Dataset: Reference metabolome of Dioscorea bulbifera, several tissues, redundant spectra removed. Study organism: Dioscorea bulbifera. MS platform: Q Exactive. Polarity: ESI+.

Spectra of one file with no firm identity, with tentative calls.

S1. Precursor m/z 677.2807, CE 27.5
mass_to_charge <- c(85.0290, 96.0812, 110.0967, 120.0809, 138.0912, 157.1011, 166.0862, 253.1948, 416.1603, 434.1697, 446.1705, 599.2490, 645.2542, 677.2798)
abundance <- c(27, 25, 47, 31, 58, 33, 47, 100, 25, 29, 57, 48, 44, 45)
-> Losses from the precursor: CH4O to 645.2542. Fragments with one fitting formula: 157.1011 C12H13+, 138.0912 C8H12NO+, 120.0809 C8H10N+, 110.0967 C7H12N+, 96.0812 C6H10N+, 85.0290 C4H5O2+. Commonly read as 120.0809 (phenylalanine immonium), though other structures fit.

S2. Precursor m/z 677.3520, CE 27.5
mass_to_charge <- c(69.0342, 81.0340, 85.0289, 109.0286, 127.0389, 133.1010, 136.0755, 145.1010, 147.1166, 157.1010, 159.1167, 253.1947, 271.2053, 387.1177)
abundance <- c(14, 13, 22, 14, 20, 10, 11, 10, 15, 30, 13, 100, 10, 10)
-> C36H53O12+; most likely C36H52O12 as [M+H]+. No structure assigned. Likely class: Steroids and steroid derivatives. Confidence 0.85.
Peak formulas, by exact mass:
69.0342 = C4H5O+
81.0340 = C5H5O+
85.0289 = C4H5O2+
109.0286 = C6H5O2+
127.0389 = C6H7O3+
133.1010 = C10H13+
145.1010 = C11H13+
147.1166 = C11H15+
157.1010 = C12H13+
159.1167 = C12H15+
253.1947 = C19H25+
271.2053 = C19H27O+

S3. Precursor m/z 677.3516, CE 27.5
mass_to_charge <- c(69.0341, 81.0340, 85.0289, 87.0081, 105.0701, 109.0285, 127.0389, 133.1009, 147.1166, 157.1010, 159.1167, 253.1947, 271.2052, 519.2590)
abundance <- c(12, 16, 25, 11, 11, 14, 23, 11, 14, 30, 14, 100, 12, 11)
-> C36H53O12+; most likely C36H52O12 as [M+H]+. No structure assigned. Likely class: Steroids and steroid derivatives. Confidence 0.85.
Peak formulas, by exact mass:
69.0341 = C4H5O+
81.0340 = C5H5O+
85.0289 = C4H5O2+
87.0081 = C3H3O3+
105.0701 = C8H9+
109.0285 = C6H5O2+
127.0389 = C6H7O3+
133.1009 = C10H13+
147.1166 = C11H15+
157.1010 = C12H13+
159.1167 = C12H15+
253.1947 = C19H25+
271.2052 = C19H27O+
519.2590 = C28H39O9+

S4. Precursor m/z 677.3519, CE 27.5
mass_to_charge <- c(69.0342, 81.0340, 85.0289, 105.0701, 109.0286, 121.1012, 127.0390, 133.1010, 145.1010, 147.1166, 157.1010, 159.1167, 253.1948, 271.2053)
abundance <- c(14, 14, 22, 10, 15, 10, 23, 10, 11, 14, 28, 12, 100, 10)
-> C36H53O12+; most likely C36H52O12 as [M+H]+. No structure assigned. Likely class: Steroids and steroid derivatives. Confidence 0.85.
Peak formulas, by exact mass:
69.0342 = C4H5O+
81.0340 = C5H5O+
85.0289 = C4H5O2+
105.0701 = C8H9+
109.0286 = C6H5O2+
121.1012 = C9H13+
127.0390 = C6H7O3+
133.1010 = C10H13+
145.1010 = C11H13+
147.1166 = C11H15+
157.1010 = C12H13+
159.1167 = C12H15+
253.1948 = C19H25+
271.2053 = C19H27O+

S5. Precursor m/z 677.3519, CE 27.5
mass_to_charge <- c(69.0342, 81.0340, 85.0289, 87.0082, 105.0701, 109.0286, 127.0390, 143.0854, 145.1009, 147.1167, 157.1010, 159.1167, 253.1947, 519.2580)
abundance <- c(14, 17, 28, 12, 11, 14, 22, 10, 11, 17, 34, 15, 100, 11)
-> C36H53O12+; most likely C36H52O12 as [M+H]+. No structure assigned. Likely class: Steroids and steroid derivatives. Confidence 0.85.
Peak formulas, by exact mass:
69.0342 = C4H5O+
81.0340 = C5H5O+
85.0289 = C4H5O2+
87.0082 = C3H3O3+
105.0701 = C8H9+
109.0286 = C6H5O2+
127.0390 = C6H7O3+
143.0854 = C11H11+
145.1009 = C11H13+
147.1167 = C11H15+
157.1010 = C12H13+
159.1167 = C12H15+
253.1947 = C19H25+
519.2580 = C28H39O9+

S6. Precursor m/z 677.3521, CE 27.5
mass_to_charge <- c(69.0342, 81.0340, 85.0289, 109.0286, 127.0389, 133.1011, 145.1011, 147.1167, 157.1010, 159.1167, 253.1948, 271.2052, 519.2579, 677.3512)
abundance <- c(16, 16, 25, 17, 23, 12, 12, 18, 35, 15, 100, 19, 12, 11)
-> C36H53O12+; most likely C36H52O12 as [M+H]+. No structure assigned. Likely class: Steroids and steroid derivatives. Confidence 0.85.
Peak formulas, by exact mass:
69.0342 = C4H5O+
81.0340 = C5H5O+
85.0289 = C4H5O2+
109.0286 = C6H5O2+
127.0389 = C6H7O3+
133.1011 = C10H13+
145.1011 = C11H13+
147.1167 = C11H15+
157.1010 = C12H13+
159.1167 = C12H15+
253.1948 = C19H25+
271.2052 = C19H27O+
519.2579 = C28H39O9+
677.3512 = precursor

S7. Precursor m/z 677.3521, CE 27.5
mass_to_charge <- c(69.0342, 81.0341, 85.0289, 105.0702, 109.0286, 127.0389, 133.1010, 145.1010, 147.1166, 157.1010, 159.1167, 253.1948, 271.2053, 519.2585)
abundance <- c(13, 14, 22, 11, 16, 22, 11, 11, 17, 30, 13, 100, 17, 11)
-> C36H53O12+; most likely C36H52O12 as [M+H]+. No structure assigned. Likely class: Steroids and steroid derivatives. Confidence 0.85.
Peak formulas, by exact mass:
69.0342 = C4H5O+
81.0341 = C5H5O+
85.0289 = C4H5O2+
105.0702 = C8H9+
109.0286 = C6H5O2+
127.0389 = C6H7O3+
133.1010 = C10H13+
145.1010 = C11H13+
147.1166 = C11H15+
157.1010 = C12H13+
159.1167 = C12H15+
253.1948 = C19H25+
271.2053 = C19H27O+
519.2585 = C28H39O9+

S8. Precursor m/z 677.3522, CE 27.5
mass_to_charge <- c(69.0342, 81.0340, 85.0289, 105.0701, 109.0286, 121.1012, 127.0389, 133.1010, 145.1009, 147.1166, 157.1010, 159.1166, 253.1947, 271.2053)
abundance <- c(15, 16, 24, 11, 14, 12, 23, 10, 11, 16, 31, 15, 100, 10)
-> C36H53O12+; most likely C36H52O12 as [M+H]+. No structure assigned. Confidence 0.85.
Peak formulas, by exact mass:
69.0342 = C4H5O+
81.0340 = C5H5O+
85.0289 = C4H5O2+
105.0701 = C8H9+
109.0286 = C6H5O2+
121.1012 = C9H13+
127.0389 = C6H7O3+
133.1010 = C10H13+
145.1009 = C11H13+
147.1166 = C11H15+
157.1010 = C12H13+
159.1166 = C12H15+
253.1947 = C19H25+
271.2053 = C19H27O+

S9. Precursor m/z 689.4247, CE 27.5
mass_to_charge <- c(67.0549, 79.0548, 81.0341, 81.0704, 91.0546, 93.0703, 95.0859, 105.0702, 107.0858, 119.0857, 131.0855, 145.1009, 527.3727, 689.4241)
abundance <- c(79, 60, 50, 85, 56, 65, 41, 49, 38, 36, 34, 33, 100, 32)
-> Losses from the precursor: C6H10O5 to 527.3727. Fragments with one fitting formula: 145.1009 C11H13+, 131.0855 C10H11+, 119.0857 C9H11+, 107.0858 C8H11+, 105.0702 C8H9+, 95.0859 C7H11+, 93.0703 C7H9+, 91.0546 C7H7+, 81.0704 C6H9+, 81.0341 C5H5O+, 79.0548 C6H7+. Commonly read as 91.0546 (benzyl or tropylium), though other structures fit.

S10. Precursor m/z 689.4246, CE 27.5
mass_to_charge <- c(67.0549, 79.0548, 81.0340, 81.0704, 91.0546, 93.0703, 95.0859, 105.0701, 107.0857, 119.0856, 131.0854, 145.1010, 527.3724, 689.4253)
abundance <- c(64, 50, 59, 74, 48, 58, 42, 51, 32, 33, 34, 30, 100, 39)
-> Losses from the precursor: C6H10O5 to 527.3724. Fragments with one fitting formula: 145.1010 C11H13+, 131.0854 C10H11+, 119.0856 C9H11+, 107.0857 C8H11+, 105.0701 C8H9+, 95.0859 C7H11+, 93.0703 C7H9+, 91.0546 C7H7+, 81.0704 C6H9+, 81.0340 C5H5O+, 79.0548 C6H7+. Commonly read as 91.0546 (benzyl or tropylium), though other structures fit.

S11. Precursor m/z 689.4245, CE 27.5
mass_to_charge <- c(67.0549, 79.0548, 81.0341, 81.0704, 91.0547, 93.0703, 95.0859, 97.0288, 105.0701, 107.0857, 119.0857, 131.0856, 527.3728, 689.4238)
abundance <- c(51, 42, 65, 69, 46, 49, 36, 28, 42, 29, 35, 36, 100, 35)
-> Losses from the precursor: C6H10O5 to 527.3728. Ranked ion formulas (unconfirmed): C39H61O10+ 0.54. If right, neutral C39H60O10, [M+H]+. If C39H61O10+: assigned ions: 527.3728 C33H51O5+, 131.0856 C10H11+, 119.0857 C9H11+, 107.0857 C8H11+, 105.0701 C8H9+, 97.0288 C5H5O2+, 95.0859 C7H11+, 93.0703 C7H9+, 91.0547 C7H7+, 81.0704 C6H9+, 81.0341 C5H5O+, 79.0548 C6H7+, 67.0549 C5H7+.

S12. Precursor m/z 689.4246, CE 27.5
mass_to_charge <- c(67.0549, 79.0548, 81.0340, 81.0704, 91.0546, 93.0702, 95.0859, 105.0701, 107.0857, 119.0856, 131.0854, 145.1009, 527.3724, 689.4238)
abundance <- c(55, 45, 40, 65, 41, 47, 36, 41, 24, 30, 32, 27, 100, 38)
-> Losses from the precursor: C6H10O5 to 527.3724. Fragments with one fitting formula: 145.1009 C11H13+, 131.0854 C10H11+, 119.0856 C9H11+, 107.0857 C8H11+, 105.0701 C8H9+, 95.0859 C7H11+, 93.0702 C7H9+, 91.0546 C7H7+, 81.0704 C6H9+, 81.0340 C5H5O+, 79.0548 C6H7+. Commonly read as 91.0546 (benzyl or tropylium), though other structures fit.

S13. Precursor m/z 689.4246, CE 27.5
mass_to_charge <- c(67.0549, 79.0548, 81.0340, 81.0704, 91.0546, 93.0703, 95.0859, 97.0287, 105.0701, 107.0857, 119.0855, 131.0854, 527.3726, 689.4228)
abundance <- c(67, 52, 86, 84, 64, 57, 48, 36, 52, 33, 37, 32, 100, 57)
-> Losses from the precursor: C6H10O5 to 527.3726. Ranked ion formulas (unconfirmed): C39H61O10+ 0.78. If right, neutral C39H60O10, [M+H]+. If C39H61O10+: fragment formulas: 527.3726 C33H51O5+, 131.0854 C10H11+, 119.0855 C9H11+, 107.0857 C8H11+, 105.0701 C8H9+, 97.0287 C5H5O2+, 95.0859 C7H11+, 93.0703 C7H9+, 91.0546 C7H7+, 81.0704 C6H9+, 81.0340 C5H5O+, 79.0548 C6H7+, 67.0549 C5H7+.

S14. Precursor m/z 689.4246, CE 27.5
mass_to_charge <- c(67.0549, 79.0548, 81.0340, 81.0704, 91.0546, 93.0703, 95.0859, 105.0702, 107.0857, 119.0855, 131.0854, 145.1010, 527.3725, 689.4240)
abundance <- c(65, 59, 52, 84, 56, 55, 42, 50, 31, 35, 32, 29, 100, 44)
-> Losses from the precursor: C6H10O5 to 527.3725. Fragments with one fitting formula: 145.1010 C11H13+, 131.0854 C10H11+, 119.0855 C9H11+, 107.0857 C8H11+, 105.0702 C8H9+, 95.0859 C7H11+, 93.0703 C7H9+, 91.0546 C7H7+, 81.0704 C6H9+, 81.0340 C5H5O+, 79.0548 C6H7+. Commonly read as 91.0546 (benzyl or tropylium), though other structures fit.

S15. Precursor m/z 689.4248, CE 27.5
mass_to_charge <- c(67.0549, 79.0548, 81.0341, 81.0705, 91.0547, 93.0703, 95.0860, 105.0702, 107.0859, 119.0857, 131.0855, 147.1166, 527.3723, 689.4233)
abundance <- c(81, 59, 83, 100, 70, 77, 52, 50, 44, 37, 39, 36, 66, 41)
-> Losses from the precursor: C6H10O5 to 527.3723. Fragments with one fitting formula: 147.1166 C11H15+, 131.0855 C10H11+, 119.0857 C9H11+, 107.0859 C8H11+, 105.0702 C8H9+, 95.0860 C7H11+, 93.0703 C7H9+, 91.0547 C7H7+, 81.0705 C6H9+, 81.0341 C5H5O+, 79.0548 C6H7+. Commonly read as 91.0547 (benzyl or tropylium), though other structures fit.

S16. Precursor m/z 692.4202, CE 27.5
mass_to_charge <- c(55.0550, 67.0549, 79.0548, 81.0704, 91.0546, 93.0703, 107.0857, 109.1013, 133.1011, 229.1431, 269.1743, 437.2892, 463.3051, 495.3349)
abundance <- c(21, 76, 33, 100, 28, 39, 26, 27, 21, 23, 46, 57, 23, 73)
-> Best ion formula, uncertain: C34H62NO13+. Confidence 0.63.
Peak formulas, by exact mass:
55.0550 = C4H7+
67.0549 = C5H7+
79.0548 = C6H7+
81.0704 = C6H9+
91.0546 = C7H7+
93.0703 = C7H9+
107.0857 = C8H11+
109.1013 = C8H13+
133.1011 = C10H13+
229.1431 = C12H21O4+
269.1743 = C15H25O4+
437.2892 = C25H41O6+
495.3349 = C31H45NO4+•

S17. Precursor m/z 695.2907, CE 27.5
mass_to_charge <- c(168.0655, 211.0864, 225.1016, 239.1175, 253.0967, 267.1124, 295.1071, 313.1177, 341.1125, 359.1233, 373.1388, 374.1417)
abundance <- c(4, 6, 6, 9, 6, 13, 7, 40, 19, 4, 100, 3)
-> C35H43N4O11+; most likely C35H42N4O11 as [M+H]+. No structure assigned. Likely class: Tetrapyrroles and derivatives. Confidence 0.81.
Peak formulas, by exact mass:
168.0655 = C8H10NO3+
211.0864 = C13H11N2O+
225.1016 = C14H13N2O+
239.1175 = C15H15N2O+
253.0967 = C15H13N2O2+
267.1124 = C16H15N2O2+
295.1071 = C17H15N2O3+
313.1177 = C17H17N2O4+
341.1125 = C18H17N2O5+
359.1233 = C18H19N2O6+
373.1388 = C19H21N2O6+

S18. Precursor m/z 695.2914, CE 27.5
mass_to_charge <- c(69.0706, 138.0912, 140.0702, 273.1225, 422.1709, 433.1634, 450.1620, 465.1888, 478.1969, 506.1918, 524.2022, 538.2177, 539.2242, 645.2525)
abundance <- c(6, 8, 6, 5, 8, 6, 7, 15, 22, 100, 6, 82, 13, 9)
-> Best ion formula, uncertain: C35H43N4O11+. Likely class: Tetrapyrroles and derivatives. Confidence 0.57.
Peak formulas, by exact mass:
69.0706 = C5H9+
138.0912 = C8H12NO+
140.0702 = C7H10NO2+
273.1225 = C15H17N2O3+
422.1709 = C23H24N3O5+
433.1634 = C26H25O6+
478.1969 = C26H28N3O6+
506.1918 = C27H28N3O7+
524.2022 = C27H30N3O8+
538.2177 = C28H32N3O8+
539.2242 = C25H35N2O11+
645.2525 = C34H37N4O9+ loss of CH6O2
Ranked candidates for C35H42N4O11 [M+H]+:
COC(=O)C1(O)C(=O)c2c([nH]c(Cc3[nH]c(C=O)c(C)c3CCO)c2C)C1c1[nH]c(CC2NC(=O)C(C(O)CO)=C2C)c(C)c1CCC(=O)O (in silico): 0.05
COC(=O)C1C(=O)c2c([nH]c(Cc3[nH]c(C=O)c(C)c3CCO)c2C)C1c1[nH]c(CC2NC(=O)C(C(O)CO)=C2C)c(C)c1CC(O)C(=O)O (in silico): 0.05
something else: 0.90

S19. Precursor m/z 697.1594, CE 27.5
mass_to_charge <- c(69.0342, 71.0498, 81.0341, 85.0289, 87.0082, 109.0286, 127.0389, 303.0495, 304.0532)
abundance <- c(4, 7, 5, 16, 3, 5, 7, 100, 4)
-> Tentatively Quercetin 3-(6''-malonylneohesperidoside), CC1OC(OC2C(Oc3c(-c4ccc(O)c(O)c4)oc4cc(O)cc(O)c4c3=O)OC(COC(=O)CC(=O)O)C(O)C2O)C(O)C(O)C1O or a related isomer (C30H32O19, [M+H]+). Confidence 0.53.
Peak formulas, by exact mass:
69.0342 = C4H5O+
71.0498 = C4H7O+
81.0341 = C5H5O+
85.0289 = C4H5O2+
109.0286 = C6H5O2+
127.0389 = C6H7O3+
303.0495 = C15H11O7+
Ranked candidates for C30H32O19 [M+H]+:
CC1OC(Oc2cc(O)c3c(=O)c(OC4OC(COC(=O)CC(=O)O)C(O)C(O)C4O)c(-c4ccc(O)c(O)c4)oc3c2)C(O)C(O)C1O: 0.30
Quercetin 3-(6''-malonylneohesperidoside), CC1OC(OC2C(Oc3c(-c4ccc(O)c(O)c4)oc4cc(O)cc(O)c4c3=O)OC(COC(=O)CC(=O)O)C(O)C2O)C(O)C(O)C1O: 0.24
something else: 0.46

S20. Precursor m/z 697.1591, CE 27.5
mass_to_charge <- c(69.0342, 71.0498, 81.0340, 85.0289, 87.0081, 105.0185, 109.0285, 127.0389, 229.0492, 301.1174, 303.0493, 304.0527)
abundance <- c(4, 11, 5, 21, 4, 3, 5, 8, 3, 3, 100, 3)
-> Tentatively Quercetin 3-(6''-malonylneohesperidoside), CC1OC(OC2C(Oc3c(-c4ccc(O)c(O)c4)oc4cc(O)cc(O)c4c3=O)OC(COC(=O)CC(=O)O)C(O)C2O)C(O)C(O)C1O or a related isomer (C30H32O19, [M+H]+). Likely class: Flavonoids. Confidence 0.53.
Peak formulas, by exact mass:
69.0342 = C4H5O+
71.0498 = C4H7O+
81.0340 = C5H5O+
85.0289 = C4H5O2+
109.0285 = C6H5O2+
127.0389 = C6H7O3+
303.0493 = C15H11O7+
Ranked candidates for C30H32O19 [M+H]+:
CC1OC(Oc2cc(O)c3c(=O)c(OC4OC(COC(=O)CC(=O)O)C(O)C(O)C4O)c(-c4ccc(O)c(O)c4)oc3c2)C(O)C(O)C1O: 0.30
Quercetin 3-(6''-malonylneohesperidoside), CC1OC(OC2C(Oc3c(-c4ccc(O)c(O)c4)oc4cc(O)cc(O)c4c3=O)OC(COC(=O)CC(=O)O)C(O)C2O)C(O)C(O)C1O: 0.24
something else: 0.46

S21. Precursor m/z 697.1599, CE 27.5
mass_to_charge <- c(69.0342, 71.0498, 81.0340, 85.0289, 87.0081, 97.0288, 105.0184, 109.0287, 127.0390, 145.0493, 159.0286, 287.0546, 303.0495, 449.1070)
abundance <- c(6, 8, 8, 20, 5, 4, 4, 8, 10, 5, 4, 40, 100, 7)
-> Tentatively Quercetin 3-(6''-malonylneohesperidoside), CC1OC(OC2C(Oc3c(-c4ccc(O)c(O)c4)oc4cc(O)cc(O)c4c3=O)OC(COC(=O)CC(=O)O)C(O)C2O)C(O)C(O)C1O or a related isomer (C30H32O19, [M+H]+). Likely class: Flavonoids. Confidence 0.53.
Peak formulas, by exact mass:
69.0342 = C4H5O+
71.0498 = C4H7O+
81.0340 = C5H5O+
85.0289 = C4H5O2+
87.0081 = C3H3O3+
97.0288 = C5H5O2+
109.0287 = C6H5O2+
127.0390 = C6H7O3+
145.0493 = C6H9O4+
159.0286 = C6H7O5+
287.0546 = C15H11O6+
303.0495 = C15H11O7+
449.1070 = C21H21O11+
Ranked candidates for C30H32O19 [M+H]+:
CC1OC(Oc2cc(O)c3c(=O)c(OC4OC(COC(=O)CC(=O)O)C(O)C(O)C4O)c(-c4ccc(O)c(O)c4)oc3c2)C(O)C(O)C1O: 0.30
Quercetin 3-(6''-malonylneohesperidoside), CC1OC(OC2C(Oc3c(-c4ccc(O)c(O)c4)oc4cc(O)cc(O)c4c3=O)OC(COC(=O)CC(=O)O)C(O)C2O)C(O)C(O)C1O: 0.24
something else: 0.46

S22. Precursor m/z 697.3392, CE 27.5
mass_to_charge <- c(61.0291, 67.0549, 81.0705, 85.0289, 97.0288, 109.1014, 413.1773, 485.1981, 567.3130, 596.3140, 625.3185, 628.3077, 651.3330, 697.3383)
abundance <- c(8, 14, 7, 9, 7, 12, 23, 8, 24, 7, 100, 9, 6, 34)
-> Fragments with one fitting formula: 109.1014 C8H13+, 97.0288 C5H5O2+, 85.0289 C4H5O2+, 81.0705 C6H9+. Ranked ion formulas (unconfirmed): C33H54NaO14+ 0.30.

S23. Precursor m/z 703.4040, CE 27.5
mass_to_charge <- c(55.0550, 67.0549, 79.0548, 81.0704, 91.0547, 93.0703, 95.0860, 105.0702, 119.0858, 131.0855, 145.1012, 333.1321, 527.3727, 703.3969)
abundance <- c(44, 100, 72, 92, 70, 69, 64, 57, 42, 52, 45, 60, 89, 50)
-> Losses from the precursor: C6H8O6 to 527.3727. Fragments with one fitting formula: 145.1012 C11H13+, 131.0855 C10H11+, 119.0858 C9H11+, 105.0702 C8H9+, 95.0860 C7H11+, 93.0703 C7H9+, 91.0547 C7H7+, 81.0704 C6H9+, 79.0548 C6H7+. Commonly read as 91.0547 (benzyl or tropylium), though other structures fit.

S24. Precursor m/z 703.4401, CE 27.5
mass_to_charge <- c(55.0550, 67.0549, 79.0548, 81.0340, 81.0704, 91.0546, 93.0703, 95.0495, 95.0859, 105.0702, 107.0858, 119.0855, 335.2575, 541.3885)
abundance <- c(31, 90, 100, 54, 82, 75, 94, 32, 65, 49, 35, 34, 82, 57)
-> Losses from the precursor: C6H10O5 to 541.3885. Fragments with one fitting formula: 119.0855 C9H11+, 107.0858 C8H11+, 105.0702 C8H9+, 95.0859 C7H11+, 95.0495 C6H7O+, 93.0703 C7H9+, 91.0546 C7H7+, 81.0704 C6H9+, 81.0340 C5H5O+, 79.0548 C6H7+. Commonly read as 91.0546 (benzyl or tropylium), though other structures fit.

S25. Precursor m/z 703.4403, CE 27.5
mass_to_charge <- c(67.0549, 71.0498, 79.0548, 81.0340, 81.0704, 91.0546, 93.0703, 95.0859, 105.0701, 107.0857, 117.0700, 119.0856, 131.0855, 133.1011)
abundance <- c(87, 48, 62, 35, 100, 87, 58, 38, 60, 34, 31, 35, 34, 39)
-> Fragments with one fitting formula: 133.1011 C10H13+, 131.0855 C10H11+, 119.0856 C9H11+, 117.0700 C9H9+, 107.0857 C8H11+, 105.0701 C8H9+, 95.0859 C7H11+, 93.0703 C7H9+, 91.0546 C7H7+, 81.0704 C6H9+, 81.0340 C5H5O+, 79.0548 C6H7+, 71.0498 C4H7O+. Commonly read as 91.0546 (benzyl or tropylium), though other structures fit.

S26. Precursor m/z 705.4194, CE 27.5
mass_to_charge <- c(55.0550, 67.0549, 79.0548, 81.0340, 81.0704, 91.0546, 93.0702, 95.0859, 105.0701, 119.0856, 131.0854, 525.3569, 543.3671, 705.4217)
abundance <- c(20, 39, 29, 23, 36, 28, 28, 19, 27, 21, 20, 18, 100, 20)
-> Losses from the precursor: C6H10O5 to 543.3671, C6H12O6 to 525.3569. Fragments with one fitting formula: 131.0854 C10H11+, 119.0856 C9H11+, 105.0701 C8H9+, 95.0859 C7H11+, 93.0702 C7H9+, 91.0546 C7H7+, 81.0704 C6H9+, 81.0340 C5H5O+, 79.0548 C6H7+. Commonly read as 91.0546 (benzyl or tropylium), though other structures fit.

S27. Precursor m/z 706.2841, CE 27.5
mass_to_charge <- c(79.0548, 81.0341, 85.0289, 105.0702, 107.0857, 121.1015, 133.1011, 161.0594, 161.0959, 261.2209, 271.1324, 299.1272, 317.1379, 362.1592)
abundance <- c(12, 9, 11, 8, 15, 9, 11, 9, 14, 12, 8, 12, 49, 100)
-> Fragments with one fitting formula: 133.1011 C10H13+, 121.1015 C9H13+, 107.0857 C8H11+, 105.0702 C8H9+, 85.0289 C4H5O2+, 81.0341 C5H5O+, 79.0548 C6H7+. Ranked ion formulas (unconfirmed): C38H44NO12+ 0.43.

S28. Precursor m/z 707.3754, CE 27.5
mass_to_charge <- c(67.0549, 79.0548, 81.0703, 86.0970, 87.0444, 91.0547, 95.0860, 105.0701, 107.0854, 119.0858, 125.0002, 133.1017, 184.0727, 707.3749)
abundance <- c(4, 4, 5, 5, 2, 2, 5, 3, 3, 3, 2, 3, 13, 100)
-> Fragments with one fitting formula: 133.1017 C10H13+, 119.0858 C9H11+, 107.0854 C8H11+, 105.0701 C8H9+, 95.0860 C7H11+, 91.0547 C7H7+, 87.0444 C4H7O2+, 86.0970 C5H12N+, 81.0703 C6H9+, 79.0548 C6H7+. Commonly read as 91.0547 (benzyl or tropylium), though other structures fit.

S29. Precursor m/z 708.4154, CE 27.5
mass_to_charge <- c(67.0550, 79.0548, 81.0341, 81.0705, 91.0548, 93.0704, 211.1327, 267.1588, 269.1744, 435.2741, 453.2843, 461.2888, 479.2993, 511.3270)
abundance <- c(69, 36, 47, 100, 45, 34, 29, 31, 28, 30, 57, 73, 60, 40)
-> C34H62NO14+; most likely C34H58O14 as [M+NH4]+. No structure assigned. Confidence 0.86.
Peak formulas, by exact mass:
67.0550 = C5H7+
79.0548 = C6H7+
81.0341 = C5H5O+
81.0705 = C6H9+
91.0548 = C7H7+
93.0704 = C7H9+
211.1327 = C12H19O3+
267.1588 = C15H23O4+
269.1744 = C15H25O4+
453.2843 = C25H41O7+
511.3270 = C28H47O8+
